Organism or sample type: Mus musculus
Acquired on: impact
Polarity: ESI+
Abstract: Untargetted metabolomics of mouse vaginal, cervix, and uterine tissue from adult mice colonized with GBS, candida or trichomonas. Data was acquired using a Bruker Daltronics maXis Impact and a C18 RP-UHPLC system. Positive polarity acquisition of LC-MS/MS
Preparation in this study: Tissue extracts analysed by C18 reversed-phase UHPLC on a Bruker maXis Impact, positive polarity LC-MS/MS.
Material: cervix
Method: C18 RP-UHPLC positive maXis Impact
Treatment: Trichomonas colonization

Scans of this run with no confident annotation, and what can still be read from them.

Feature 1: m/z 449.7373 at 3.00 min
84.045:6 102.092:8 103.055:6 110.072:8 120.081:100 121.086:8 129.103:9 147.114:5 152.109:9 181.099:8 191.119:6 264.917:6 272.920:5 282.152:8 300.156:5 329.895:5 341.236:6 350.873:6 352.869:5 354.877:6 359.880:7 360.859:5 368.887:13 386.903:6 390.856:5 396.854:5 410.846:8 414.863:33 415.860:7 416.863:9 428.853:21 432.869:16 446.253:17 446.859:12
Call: Low-mass fragments fit 129.103 C6H13N2O+, 120.081 C8H10N+, 103.055 C8H7+, 84.045 C4H6NO+. Commonly read as 120.081 (phenylalanine immonium), though other structures fit. No confident formula. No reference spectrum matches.

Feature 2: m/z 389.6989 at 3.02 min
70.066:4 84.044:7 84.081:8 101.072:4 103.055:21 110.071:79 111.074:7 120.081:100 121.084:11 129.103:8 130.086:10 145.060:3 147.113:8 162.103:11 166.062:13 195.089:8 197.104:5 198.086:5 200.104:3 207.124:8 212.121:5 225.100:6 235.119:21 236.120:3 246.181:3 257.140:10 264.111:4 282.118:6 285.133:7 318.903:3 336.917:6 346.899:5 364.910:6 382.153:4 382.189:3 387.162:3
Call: Low-mass fragments fit 162.103 C9H12N3+, 147.113 C6H15N2O2+, 129.103 C6H13N2O+, 120.081 C8H10N+, 110.071 C5H8N3+, 103.055 C8H7+, 84.081 C5H10N+, 84.044 C4H6NO+. Commonly read as 120.081 (phenylalanine immonium), 110.071 (histidine immonium), though other structures fit. No confident formula. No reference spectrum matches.

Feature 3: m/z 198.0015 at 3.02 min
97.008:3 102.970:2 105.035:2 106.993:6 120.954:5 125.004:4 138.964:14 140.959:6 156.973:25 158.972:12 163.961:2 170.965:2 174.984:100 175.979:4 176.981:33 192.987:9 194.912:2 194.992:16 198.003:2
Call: Reads as inorganic or metal-containing ion. Estimated probability 0.80.

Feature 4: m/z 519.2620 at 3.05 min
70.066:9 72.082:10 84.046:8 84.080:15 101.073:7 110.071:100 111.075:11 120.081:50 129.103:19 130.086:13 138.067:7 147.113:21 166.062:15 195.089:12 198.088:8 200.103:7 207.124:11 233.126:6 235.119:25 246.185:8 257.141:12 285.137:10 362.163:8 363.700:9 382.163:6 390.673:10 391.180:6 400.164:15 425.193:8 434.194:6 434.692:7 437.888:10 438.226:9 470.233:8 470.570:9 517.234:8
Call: Low-mass fragments fit 147.113 C6H15N2O2+, 129.103 C6H13N2O+, 120.081 C8H10N+, 110.071 C5H8N3+, 72.082 C4H10N+, 70.066 C4H8N+. Commonly read as 120.081 (phenylalanine immonium), 110.071 (histidine immonium), though other structures fit. No confident formula. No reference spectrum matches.

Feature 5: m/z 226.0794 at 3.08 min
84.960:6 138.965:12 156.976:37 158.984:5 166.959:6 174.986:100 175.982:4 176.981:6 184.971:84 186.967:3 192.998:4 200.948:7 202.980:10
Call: Reads as inorganic or metal-containing ion. Estimated probability 0.80.

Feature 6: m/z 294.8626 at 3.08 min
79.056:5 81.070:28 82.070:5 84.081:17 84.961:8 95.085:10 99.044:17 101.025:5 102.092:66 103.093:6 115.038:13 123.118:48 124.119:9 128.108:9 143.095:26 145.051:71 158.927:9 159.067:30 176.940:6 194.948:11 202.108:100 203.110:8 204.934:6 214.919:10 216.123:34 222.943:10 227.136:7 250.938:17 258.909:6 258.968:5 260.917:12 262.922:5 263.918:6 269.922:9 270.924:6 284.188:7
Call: Low-mass fragments fit 84.081 C5H10N+, 81.070 C6H9+. Commonly read as 84.081 (lysine or pipecolate immonium), though other structures fit. No confident formula. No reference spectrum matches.

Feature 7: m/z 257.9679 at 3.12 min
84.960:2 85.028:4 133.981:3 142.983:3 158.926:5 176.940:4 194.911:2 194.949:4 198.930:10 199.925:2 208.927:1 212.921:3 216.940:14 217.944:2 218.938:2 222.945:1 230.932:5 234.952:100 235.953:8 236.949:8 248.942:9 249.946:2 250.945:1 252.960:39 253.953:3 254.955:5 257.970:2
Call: Reads as inorganic or metal-containing ion. Estimated probability 0.80.

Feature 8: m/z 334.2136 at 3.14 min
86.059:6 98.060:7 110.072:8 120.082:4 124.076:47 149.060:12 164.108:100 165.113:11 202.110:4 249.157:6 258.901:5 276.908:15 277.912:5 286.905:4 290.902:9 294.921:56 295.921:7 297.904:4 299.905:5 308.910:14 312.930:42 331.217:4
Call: Ion C18H28N3O3+, likely [M+H]+ of C18H27N3O3; structure open. A better scan would help confirm this. Estimated probability 0.85.
Annotated peaks: 164.108 C10H14NO+ loss of C8H14N2O2; 149.060 C9H9O2+ loss of C9H19N3O; 124.076 C7H10NO+; 110.072 C5H8N3+; 98.060 C5H8NO+

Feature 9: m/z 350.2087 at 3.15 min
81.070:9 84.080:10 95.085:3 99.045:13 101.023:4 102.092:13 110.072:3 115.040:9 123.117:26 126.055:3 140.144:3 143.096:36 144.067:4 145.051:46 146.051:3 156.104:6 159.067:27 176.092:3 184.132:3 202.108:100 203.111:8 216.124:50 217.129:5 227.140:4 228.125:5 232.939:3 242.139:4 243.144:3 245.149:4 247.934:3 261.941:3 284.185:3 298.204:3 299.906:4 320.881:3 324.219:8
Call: Ion C18H28N3O4+, likely [M+H]+ of C18H27N3O4; structure open. A better scan would help confirm this. Estimated probability 0.71.
Chance of each structure for C18H27N3O4 [M+H]+: Leu-Ala-Phe, CC(C)CC(N)C(=O)NC(C)C(=O)NC(Cc1ccccc1)C(=O)O 0.06; Phe-Ala-Ile, CCC(C)C(NC(=O)C(C)NC(=O)C(N)Cc1ccccc1)C(=O)O 0.06; Phe-Ile-Ala, CCC(C)C(NC(=O)C(N)Cc1ccccc1)C(=O)NC(C)C(=O)O 0.04; Ala-Phe-Leu, CC(C)CC(NC(=O)C(Cc1ccccc1)NC(=O)C(C)N)C(=O)O 0.04; Phe-Leu-Ala, CC(C)CC(NC(=O)C(N)Cc1ccccc1)C(=O)NC(C)C(=O)O 0.04; something else 0.76
Annotated peaks: 242.139 C12H20NO4+ loss of C6H8N2; 228.125 C11H18NO4+ loss of C7H10N2; 227.140 C11H19N2O3+ loss of C7H9NO; 216.124 C10H18NO4+ loss of C8H10N2; 202.108 C9H16NO4+ loss of C9H12N2; 145.051 C6H9O4+; 123.117 C9H15+; 115.040 C5H7O3+; 102.092 C5H12NO+; 101.023 C4H5O3+; 99.045 C5H7O2+; 84.080 C5H10N+; 81.070 C6H9+

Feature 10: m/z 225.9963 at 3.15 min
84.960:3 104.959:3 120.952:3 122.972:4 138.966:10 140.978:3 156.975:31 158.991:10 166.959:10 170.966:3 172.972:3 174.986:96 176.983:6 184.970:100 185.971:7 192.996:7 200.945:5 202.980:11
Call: Reads as inorganic or metal-containing ion. Estimated probability 0.80.

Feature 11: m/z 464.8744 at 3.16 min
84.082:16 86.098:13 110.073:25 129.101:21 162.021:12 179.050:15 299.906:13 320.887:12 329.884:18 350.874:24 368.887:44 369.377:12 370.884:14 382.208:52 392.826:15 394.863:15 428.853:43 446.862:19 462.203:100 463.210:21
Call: Reads as inorganic or metal-containing ion. A better scan would help confirm this. Estimated probability 0.78.

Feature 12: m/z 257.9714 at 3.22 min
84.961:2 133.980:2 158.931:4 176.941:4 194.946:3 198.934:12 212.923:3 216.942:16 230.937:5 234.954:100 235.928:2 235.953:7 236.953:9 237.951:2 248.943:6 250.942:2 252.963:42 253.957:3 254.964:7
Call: Reads as inorganic or metal-containing ion. Estimated probability 0.80.

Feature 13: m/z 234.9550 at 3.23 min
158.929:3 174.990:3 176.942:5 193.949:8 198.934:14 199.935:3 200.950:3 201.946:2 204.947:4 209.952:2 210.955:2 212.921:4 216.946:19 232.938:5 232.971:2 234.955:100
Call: Reads as inorganic or metal-containing ion. Estimated probability 0.80.

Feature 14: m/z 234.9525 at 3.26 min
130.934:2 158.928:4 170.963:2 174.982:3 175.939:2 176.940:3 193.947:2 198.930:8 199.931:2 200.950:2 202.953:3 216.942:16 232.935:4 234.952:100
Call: Reads as inorganic or metal-containing ion. Estimated probability 0.80.

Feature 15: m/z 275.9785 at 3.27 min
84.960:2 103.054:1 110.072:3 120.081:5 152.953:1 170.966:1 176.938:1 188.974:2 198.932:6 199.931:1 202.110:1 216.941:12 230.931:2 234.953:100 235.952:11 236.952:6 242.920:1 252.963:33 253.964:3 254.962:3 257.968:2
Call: Reads as inorganic or metal-containing ion. Estimated probability 0.80.

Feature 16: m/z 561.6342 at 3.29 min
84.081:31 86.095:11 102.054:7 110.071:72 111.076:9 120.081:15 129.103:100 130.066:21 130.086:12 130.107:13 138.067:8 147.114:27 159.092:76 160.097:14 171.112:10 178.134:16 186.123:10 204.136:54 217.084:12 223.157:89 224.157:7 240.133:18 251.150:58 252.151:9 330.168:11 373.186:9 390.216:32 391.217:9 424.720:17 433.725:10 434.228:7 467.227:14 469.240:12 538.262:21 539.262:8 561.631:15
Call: Low-mass fragments fit 159.092 C10H11N2+, 130.066 C9H8N+, 129.103 C6H13N2O+, 120.081 C8H10N+, 110.071 C5H8N3+, 84.081 C5H10N+. Commonly read as 159.092 (tryptophan immonium), 130.066 (indole methylene), 120.081 (phenylalanine immonium), though other structures fit. No confident formula. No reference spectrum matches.
